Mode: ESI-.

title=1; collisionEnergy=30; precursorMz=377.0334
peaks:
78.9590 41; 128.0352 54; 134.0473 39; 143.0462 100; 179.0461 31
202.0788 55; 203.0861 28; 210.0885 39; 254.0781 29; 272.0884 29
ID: Small ions: 143.0462 C5H7N2O3-, 134.0473 C5H4N5-, 128.0352 C5H6NO3-. No confident formula. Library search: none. The spectrum may be mixed. Elutes at 5.4 min.

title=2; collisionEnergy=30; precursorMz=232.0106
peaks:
78.9590 100 = O3P- metaphosphate; 88.0404 1; 98.0248 1; 120.9809 31; 132.0303 1
189.9888 2; 201.0718 1; 202.0788 23; 203.0860 10; 232.0118 1 = precursor
ID: Likely Phosphocreatine, CN(CC(=O)O)C(=N)NP(=O)(O)O (C4H10N3O5P, [M+Na-2H]-). Likely class: Carboxylic acids and derivatives. This ion alone may not settle the call. Confidence 0.80. Elutes at 5.4 min.

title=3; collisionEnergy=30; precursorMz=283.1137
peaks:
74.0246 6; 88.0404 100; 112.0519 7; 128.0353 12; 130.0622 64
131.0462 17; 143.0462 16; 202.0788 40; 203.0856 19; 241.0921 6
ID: Small ions: 143.0462 C5H7N2O3-, 128.0353 C5H6NO3-, 112.0519 C4H6N3O-, 88.0404 C3H6NO2-, 74.0246 C2H4NO2-. No confident formula. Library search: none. The spectrum may be mixed. Elutes at 5.4 min.

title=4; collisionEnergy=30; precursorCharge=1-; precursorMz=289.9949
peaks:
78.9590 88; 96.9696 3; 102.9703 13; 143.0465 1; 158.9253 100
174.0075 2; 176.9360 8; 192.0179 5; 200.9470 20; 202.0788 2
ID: Tentative formulas, best first: C4H10N3O8P2- (score 0.26, explains 63%). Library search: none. Elutes at 5.4 min.

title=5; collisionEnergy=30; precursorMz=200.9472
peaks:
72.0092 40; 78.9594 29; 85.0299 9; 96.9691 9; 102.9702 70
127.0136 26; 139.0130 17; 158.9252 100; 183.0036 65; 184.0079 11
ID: Losses from the precursor: H3PO4 to 102.9702. No confident formula. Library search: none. Elutes at 5.4 min.

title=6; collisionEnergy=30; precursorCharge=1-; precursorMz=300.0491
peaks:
78.9590 100 = O3P-; 96.9695 15 = H2O4P-; 201.0708 1; 202.0788 16; 203.0865 8
282.9933 2; 283.9963 1; 300.0499 17 = precursor
ID: Tentatively N-Acetyl-glucosamine 1-phosphate, CC(=O)NC1C(OP(=O)(O)O)OC(CO)C(O)C1O or a related isomer (C8H16NO9P, [M-H]-). Confidence 0.69. Elutes at 5.5 min.
Chance of each structure for C8H16NO9P [M-H]-: 0.46 N-Acetyl-glucosamine 1-phosphate, CC(=O)NC1C(OP(=O)(O)O)OC(CO)C(O)C1O; 0.09 CC(=O)NC1C(O)C(CO)OC(OP(=O)(O)O)C1O; 0.05 CC(=O)NC1C(O)OC(CO)C(O)C1OP(=O)(O)O; 0.04 C=C(O)NC1C(OP(=O)(O)O)OC(CO)C(O)C1O; 0.04 COC1OC(OP(=O)(O)O)C(NC(C)=O)C(O)C1O; 0.32 not listed

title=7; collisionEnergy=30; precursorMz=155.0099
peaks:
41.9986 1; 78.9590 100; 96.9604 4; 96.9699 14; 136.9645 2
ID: Ion formula probably C5H3N2O4-. Much of the strong signal is not assigned to this ion. Elutes at 5.5 min.

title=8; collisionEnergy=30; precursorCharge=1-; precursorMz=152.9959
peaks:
41.0145 3; 41.9986 3; 72.0092 31; 78.9591 84 = O3P- loss of C3H6O2; 80.9650 3
96.9695 6 = H2O4P- loss of C3H4O; 110.0242 3; 112.0018 7; 136.0016 7; 152.9959 100 = precursor
ID: Ion formula probably C3H6O5P-. This ion alone may not settle the call. Confidence 0.90. Elutes at 5.5 min.

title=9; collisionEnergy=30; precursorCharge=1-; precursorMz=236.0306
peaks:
78.9590 100 = O3P- metaphosphate; 115.0038 41; 120.0125 15; 140.0118 24 = C2H7NO4P- phosphoethanolamine; 161.9938 63 = C2H6NNaO4P- loss of C3H6O2
180.0043 18 = C2H8NNaO5P- loss of C3H4O; 196.0379 21 = C5H11NO5P- glycerophosphoethanolamine minus water; 202.0788 53; 203.0864 27; 234.0149 27
ID: Likely glycerol-3-phosphoethanolamine, NCCOP(=O)(O)OCC(O)CO (C5H14NO6P, [M+Na-2H]-). This ion alone may not settle the call. Confidence 0.72. Elutes at 5.5 min.

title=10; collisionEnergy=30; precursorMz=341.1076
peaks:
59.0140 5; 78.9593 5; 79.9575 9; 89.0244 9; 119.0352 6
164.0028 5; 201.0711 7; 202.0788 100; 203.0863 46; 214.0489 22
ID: Small ions: 119.0352 C4H7O4-, 89.0244 C3H5O3-, 59.0140 C2H3O2-. No confident formula. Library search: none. The spectrum may be mixed. Elutes at 5.5 min.

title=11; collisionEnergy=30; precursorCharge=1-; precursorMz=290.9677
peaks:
78.9590 100 = O3P-; 96.9696 65 = H2O4P- loss of C5H7O6P; 158.9254 26; 174.9801 44; 176.9359 13 = H3O7P2- loss of C5H6O3
192.9907 33 = C5H6O6P- loss of H3PO4; 202.0788 33; 203.0859 15; 242.0780 23; 290.9678 59 = precursor
ID: C5H9O10P2-; most likely C5H10O10P2 as [M-H]-. No structure assigned. Confidence 0.86. Elutes at 5.5 min.
Chance of each structure for C5H10O10P2 [M-H]-: 0.08 O=C1COP(=O)(O)OP(=O)(O)OCC(O)C1O; 0.04 5-phospho-ribose cyclic-1,2-phosphate, O=P(O)(O)OCC1OC2OP(=O)(O)OC2C1O; 0.88 not listed

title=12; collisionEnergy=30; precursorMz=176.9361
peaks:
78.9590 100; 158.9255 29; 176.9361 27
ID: Reads as inorganic or metal-containing ion. This scan alone may not settle the call. Confidence 0.78. Elutes at 5.5 min.

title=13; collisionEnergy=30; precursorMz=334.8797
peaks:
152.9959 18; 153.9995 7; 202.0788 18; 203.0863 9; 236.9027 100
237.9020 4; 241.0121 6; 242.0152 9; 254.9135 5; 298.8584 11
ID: Reads as inorganic or metal-containing ion. Confidence 0.80. Elutes at 5.5 min.

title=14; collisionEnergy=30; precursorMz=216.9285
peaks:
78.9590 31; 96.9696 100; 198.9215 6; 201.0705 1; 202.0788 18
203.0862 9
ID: Reads as inorganic or metal-containing ion. Confidence 0.80. Elutes at 5.6 min.

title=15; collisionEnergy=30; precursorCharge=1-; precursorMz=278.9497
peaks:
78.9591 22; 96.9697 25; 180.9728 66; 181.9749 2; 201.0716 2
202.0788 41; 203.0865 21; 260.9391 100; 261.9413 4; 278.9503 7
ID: Reads as inorganic or metal-containing ion. Confidence 0.80. Elutes at 5.6 min.

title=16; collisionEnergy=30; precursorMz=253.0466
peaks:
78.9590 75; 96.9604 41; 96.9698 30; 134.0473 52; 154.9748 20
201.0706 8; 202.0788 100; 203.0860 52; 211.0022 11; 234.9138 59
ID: Small ions: 134.0473 C5H4N5-. No confident formula. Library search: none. Elutes at 5.6 min.

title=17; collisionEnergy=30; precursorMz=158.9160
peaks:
66.0100 1; 78.9591 100 = CClO2- loss of SO3; 133.0275 3; 143.0336 1
ID: Ion formula probably CClO5S-. Confidence 0.51. The spectrum may be mixed. Elutes at 5.6 min.
Chance of each structure for CHClO5S [M-H]-: 0.12 sulfo carbonochloridate, O=C(Cl)OS(=O)(=O)O; 0.88 not listed

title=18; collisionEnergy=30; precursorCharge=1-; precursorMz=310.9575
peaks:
78.9590 43 = O3P-; 96.9695 20 = H2O4P-; 136.9647 2; 154.9751 100 = C2H4O6P- loss of C2H5O6P; 169.0574 1
201.0718 3; 202.0552 3; 202.0788 45; 202.1022 2; 203.0862 23
ID: Ion formula probably C4H9O12P2-. Confidence 0.66. Elutes at 5.6 min.

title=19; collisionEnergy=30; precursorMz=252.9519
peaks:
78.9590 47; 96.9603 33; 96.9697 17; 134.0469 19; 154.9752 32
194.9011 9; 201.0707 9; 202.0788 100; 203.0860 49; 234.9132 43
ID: Losses from the precursor: H3PO4 to 154.9752. No confident formula. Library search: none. The spectrum may be mixed. Elutes at 5.6 min.

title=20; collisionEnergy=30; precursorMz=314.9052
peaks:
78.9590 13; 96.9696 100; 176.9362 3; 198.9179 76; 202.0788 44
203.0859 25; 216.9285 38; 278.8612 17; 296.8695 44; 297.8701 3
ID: Reads as inorganic or metal-containing ion. Confidence 0.80. Elutes at 5.6 min.

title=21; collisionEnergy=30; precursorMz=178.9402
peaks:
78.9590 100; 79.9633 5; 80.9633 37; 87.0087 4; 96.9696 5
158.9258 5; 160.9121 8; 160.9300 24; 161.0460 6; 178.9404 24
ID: Reads as inorganic or metal-containing ion. Confidence 0.80. The spectrum may be mixed. Elutes at 5.6 min.

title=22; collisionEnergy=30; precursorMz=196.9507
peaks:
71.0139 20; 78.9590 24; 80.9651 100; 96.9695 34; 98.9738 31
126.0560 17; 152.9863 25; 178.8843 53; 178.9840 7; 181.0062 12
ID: Reads as inorganic or metal-containing ion. Confidence 0.65. The spectrum may be mixed. Elutes at 5.6 min.

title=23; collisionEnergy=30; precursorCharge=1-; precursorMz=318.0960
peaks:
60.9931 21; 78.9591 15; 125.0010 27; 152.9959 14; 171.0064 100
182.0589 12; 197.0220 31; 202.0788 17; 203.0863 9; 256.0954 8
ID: Tentative formulas, best first: C9H21NO9P- (score 0.85, explains 82%). Assuming C9H21NO9P-: main product ions: 256.0954 C8H19NO6P-, 197.0220 C5H10O6P-, 182.0589 C5H13NO4P-, 171.0064 C3H8O6P-, 152.9959 C3H6O5P-, 125.0010 C2H6O4P-, 78.9591 O3P-, 60.9931 CHO3-. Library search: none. Elutes at 5.7 min.

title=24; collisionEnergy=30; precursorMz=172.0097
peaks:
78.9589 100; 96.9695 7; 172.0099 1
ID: C3H8O6P-; most likely C3H9O6P as [M-H]-. No structure assigned. The selected precursor is its M+1 isotope peak. Confidence 0.89. Elutes at 5.7 min.

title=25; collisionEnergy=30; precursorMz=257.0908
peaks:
78.9591 93 = O3P- loss of C7H18N2O3; 96.9697 5 = H2O4P- loss of C7H16N2O2; 125.0014 2; 152.9960 33 = C3H6O5P- loss of C4H12N2O; 154.0001 2
171.0065 27 = C3H8O6P- loss of C4H10N2; 182.0589 100 = C5H13NO4P- loss of C2H5NO2; 183.0624 12; 202.0788 14; 203.0866 7
ID: Ion formula probably C7H18N2O6P-. Confidence 0.88. The spectrum may be mixed. Elutes at 5.7 min.

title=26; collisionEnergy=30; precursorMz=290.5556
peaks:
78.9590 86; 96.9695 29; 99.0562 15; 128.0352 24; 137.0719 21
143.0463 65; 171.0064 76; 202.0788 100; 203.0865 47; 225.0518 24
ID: Reads as multiply charged ion. This ion alone may not settle the call. Confidence 0.90. The spectrum may be mixed. Elutes at 5.7 min.

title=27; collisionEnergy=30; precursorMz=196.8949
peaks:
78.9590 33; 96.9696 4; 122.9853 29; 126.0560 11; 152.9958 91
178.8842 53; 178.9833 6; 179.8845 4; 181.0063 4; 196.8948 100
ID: Losses from the precursor: H2O to 178.8842. No confident formula. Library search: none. Elutes at 5.7 min.

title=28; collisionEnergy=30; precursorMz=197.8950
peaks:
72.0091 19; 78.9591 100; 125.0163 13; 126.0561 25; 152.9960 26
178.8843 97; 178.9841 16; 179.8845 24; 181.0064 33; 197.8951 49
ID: No confident formula. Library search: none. The spectrum may be mixed. Elutes at 5.7 min.

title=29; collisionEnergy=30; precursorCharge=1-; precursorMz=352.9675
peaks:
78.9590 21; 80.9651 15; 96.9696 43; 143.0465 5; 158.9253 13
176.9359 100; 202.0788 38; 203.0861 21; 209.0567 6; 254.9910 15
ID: Losses from the precursor: H3PO4 to 254.9910, C6H8O6 to 176.9359. No confident formula. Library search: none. Elutes at 5.7 min.

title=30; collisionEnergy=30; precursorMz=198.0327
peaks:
72.0090 22 = C2H2NO2- loss of C7H7Cl; 78.9591 100 = CClO2- loss of C8H9N; 125.0166 10 = C7H6Cl- loss of C2H3NO2; 126.0561 25 = C6H8NO2- loss of C3HCl; 137.0162 10 = C8H6Cl- loss of CH3NO2
178.8837 8; 178.9839 13; 179.8845 22; 181.0063 34 = C9H6ClO2- loss of NH3; 198.0326 10 = precursor
ID: Tentatively 2-Chloro-phenylalanine, NC(Cc1ccccc1Cl)C(=O)O (C9H10ClNO2, [M-H]-). Confidence 0.66. Elutes at 5.8 min.
Chance of each structure for C9H10ClNO2 [M-H]-: 0.66 2-Chloro-phenylalanine, NC(Cc1ccccc1Cl)C(=O)O; 0.04 3-chloro-phenylalanine, NC(Cc1cccc(Cl)c1)C(=O)O; 0.04 Fenclonine, NC(Cc1ccc(Cl)cc1)C(=O)O; 0.26 not listed

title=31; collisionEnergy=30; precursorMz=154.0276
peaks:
78.9590 100 = O3P- loss of C3H9NO; 96.9696 6 = H2O4P- loss of C3H7N; 154.0274 3 = precursor
ID: C3H9NO4P-; most likely C3H10NO4P as [M-H]-. No structure assigned. This scan alone may not settle the call. Confidence 0.80. Elutes at 5.8 min.

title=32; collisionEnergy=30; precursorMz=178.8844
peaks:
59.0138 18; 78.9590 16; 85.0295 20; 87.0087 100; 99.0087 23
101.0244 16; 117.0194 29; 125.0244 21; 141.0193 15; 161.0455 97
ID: No confident formula. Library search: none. The spectrum may be mixed. Elutes at 5.8 min.

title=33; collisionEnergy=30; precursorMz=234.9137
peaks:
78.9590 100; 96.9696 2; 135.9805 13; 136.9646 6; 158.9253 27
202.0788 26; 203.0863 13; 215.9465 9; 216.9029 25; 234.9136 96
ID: Reads as inorganic or metal-containing ion. Confidence 0.80. Elutes at 5.8 min.

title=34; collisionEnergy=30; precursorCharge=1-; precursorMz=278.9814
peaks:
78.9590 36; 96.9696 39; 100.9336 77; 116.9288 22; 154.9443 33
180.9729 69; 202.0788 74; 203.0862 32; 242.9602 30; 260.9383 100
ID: Reads as inorganic or metal-containing ion. Confidence 0.65. The spectrum may be mixed. Elutes at 5.8 min.

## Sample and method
Mass spectrometer: Thermo Orbitrap Exploris 120
Run type: pooled QC
Sample metadata: material: Tumor cells; chromatography: HILIC; ACQUITY UPLC BEH Amide (150 x 2.1 mm, 1.7 μm)
Project: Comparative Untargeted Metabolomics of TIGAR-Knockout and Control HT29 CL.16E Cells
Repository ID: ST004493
